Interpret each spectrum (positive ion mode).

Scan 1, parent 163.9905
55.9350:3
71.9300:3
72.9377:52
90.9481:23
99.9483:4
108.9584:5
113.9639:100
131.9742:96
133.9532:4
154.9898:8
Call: Reads as inorganic or metal-containing ion. (p = 0.80). Observed at 8.2 min.

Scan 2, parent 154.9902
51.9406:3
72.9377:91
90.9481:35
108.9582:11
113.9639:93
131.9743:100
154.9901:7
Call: Reads as inorganic or metal-containing ion. (p = 0.80). Observed at 8.2 min.

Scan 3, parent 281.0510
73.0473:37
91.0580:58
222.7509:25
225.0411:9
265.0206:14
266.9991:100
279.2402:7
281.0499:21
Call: Reads as siloxane background ion. (p = 0.95). Observed at 8.2 min.

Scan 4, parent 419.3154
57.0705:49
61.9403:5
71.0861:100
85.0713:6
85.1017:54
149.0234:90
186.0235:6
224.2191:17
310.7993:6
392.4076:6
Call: Fragment formulas: 149.0234 C8H5O3+, 85.1017 C6H13+, 71.0861 C5H11+, 57.0705 C4H9+. Likely formula C26H42O4 ([M+H]+, ion C26H43O4+). (p = 0.97). Observed at 8.2 min.
Possible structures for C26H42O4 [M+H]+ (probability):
Diisononyl phthalate, CC(C)CCCCCCOC(=O)c1ccccc1C(=O)OCCCCCCC(C)C, p=0.30
Bis(3,5,5-trimethylhexyl) phthalate, CC(CCOC(=O)c1ccccc1C(=O)OCCC(C)CC(C)(C)C)CC(C)(C)C, p=0.05
bis(2,4-dimethylheptyl) benzene-1,2-dicarboxylate, CCCC(C)CC(C)COC(=O)c1ccccc1C(=O)OCC(C)CC(C)CCC, p=0.03
other, p=0.62

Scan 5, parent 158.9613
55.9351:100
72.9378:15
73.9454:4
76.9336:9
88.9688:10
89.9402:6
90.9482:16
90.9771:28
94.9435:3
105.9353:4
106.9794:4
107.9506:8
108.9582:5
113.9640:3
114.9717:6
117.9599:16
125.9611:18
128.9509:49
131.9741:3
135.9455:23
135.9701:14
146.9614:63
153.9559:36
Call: Reads as inorganic or metal-containing ion. (p = 0.80). Observed at 8.3 min.

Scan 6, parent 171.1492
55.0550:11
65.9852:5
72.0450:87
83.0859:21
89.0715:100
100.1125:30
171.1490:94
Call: Main product ions: 89.0715 C3H9N2O+, 72.0450 C3H6NO+. Likely formula C9H18N2O ([M+H]+, ion C9H19N2O+). (p = 0.89). Observed at 6.8 min.
Possible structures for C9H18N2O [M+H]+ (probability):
3-Cyclohexyl-1,1-dimethylurea, CN(C)C(=O)NC1CCCCC1, p=0.28
other, p=0.72

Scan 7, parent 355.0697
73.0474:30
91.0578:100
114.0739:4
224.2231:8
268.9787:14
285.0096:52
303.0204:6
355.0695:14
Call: Reads as siloxane background ion. (p = 0.95). Observed at 6.4 min.

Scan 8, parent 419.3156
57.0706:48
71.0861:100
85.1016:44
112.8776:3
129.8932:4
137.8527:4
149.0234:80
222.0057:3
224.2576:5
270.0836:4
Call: Peaks explained: 149.0234 C8H5O3+, 71.0861 C5H11+, 57.0706 C4H9+. Likely formula C26H42O4 ([M+H]+, ion C26H43O4+). Likely class: Benzene and substituted derivatives. (p = 0.97). Observed at 8.3 min.
Possible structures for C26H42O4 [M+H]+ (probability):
Diisononyl phthalate, CC(C)CCCCCCOC(=O)c1ccccc1C(=O)OCCCCCCC(C)C, p=0.30
Bis(3,5,5-trimethylhexyl) phthalate, CC(CCOC(=O)c1ccccc1C(=O)OCCC(C)CC(C)(C)C)CC(C)(C)C, p=0.05
bis(2,4-dimethylheptyl) benzene-1,2-dicarboxylate, CCCC(C)CC(C)COC(=O)c1ccccc1C(=O)OCC(C)CC(C)CCC, p=0.03
other, p=0.62

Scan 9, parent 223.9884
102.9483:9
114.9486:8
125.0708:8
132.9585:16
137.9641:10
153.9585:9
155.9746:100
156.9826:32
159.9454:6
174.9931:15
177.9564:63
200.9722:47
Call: Reads as inorganic or metal-containing ion. (p = 0.80). Observed at 8.3 min.

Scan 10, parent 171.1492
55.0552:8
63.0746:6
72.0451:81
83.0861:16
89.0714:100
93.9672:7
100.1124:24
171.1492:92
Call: Main product ions: 100.1124 C6H14N+, 89.0714 C3H9N2O+, 83.0861 C6H11+, 72.0451 C3H6NO+. Likely formula C9H18N2O ([M+H]+, ion C9H19N2O+). (p = 0.89). Observed at 7.0 min.
Possible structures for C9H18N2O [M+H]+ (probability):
3-Cyclohexyl-1,1-dimethylurea, CN(C)C(=O)NC1CCCCC1, p=0.28
other, p=0.72

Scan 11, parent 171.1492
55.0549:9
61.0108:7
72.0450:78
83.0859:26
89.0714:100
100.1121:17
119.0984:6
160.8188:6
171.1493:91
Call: Likely formula C9H18N2O ([M+H]+, ion C9H19N2O+). (p = 0.89). Observed at 8.0 min.
Possible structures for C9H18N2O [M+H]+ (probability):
3-Cyclohexyl-1,1-dimethylurea, CN(C)C(=O)NC1CCCCC1, p=0.28
other, p=0.72

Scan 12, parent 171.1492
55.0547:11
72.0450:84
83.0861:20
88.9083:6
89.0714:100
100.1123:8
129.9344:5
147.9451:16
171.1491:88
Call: Fragment formulas: 89.0714 C3H9N2O+, 83.0861 C6H11+, 72.0450 C3H6NO+, 55.0547 C4H7+. [M+H]+ of C9H18N2O, probably 3-Cyclohexyl-1,1-dimethylurea, CN(C)C(=O)NC1CCCCC1. (p = 0.71). Observed at 8.2 min.
Possible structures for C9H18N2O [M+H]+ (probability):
3-Cyclohexyl-1,1-dimethylurea, CN(C)C(=O)NC1CCCCC1, p=0.71
other, p=0.29

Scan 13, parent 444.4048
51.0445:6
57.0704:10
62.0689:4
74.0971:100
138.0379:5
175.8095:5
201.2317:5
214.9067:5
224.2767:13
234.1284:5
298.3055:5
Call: Ion formula C26H54NO4+; adduct and structure open. This scan alone may not settle the call. (p = 0.92). Observed at 6.6 min.
Possible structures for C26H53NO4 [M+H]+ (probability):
(1-hydroxy-3-octadecoxypropan-2-yl) N-butylcarbamate, CCCCCCCCCCCCCCCCCCOCC(CO)OC(=O)NCCCC, p=0.18
other, p=0.82

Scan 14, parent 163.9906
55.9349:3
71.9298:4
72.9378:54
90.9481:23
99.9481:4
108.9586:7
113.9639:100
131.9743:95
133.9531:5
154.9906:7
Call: Reads as inorganic or metal-containing ion. (p = 0.80). Observed at 8.3 min.

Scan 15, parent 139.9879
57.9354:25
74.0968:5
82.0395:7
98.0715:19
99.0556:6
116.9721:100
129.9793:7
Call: Reads as inorganic or metal-containing ion. This scan alone may not settle the call. (p = 0.78). Observed at 6.3 min.

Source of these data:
Acquired on: Q Exactive HF
Run type: blank
Method: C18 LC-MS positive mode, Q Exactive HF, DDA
Dataset: Botrytis-Bacillus - Interaction
Repository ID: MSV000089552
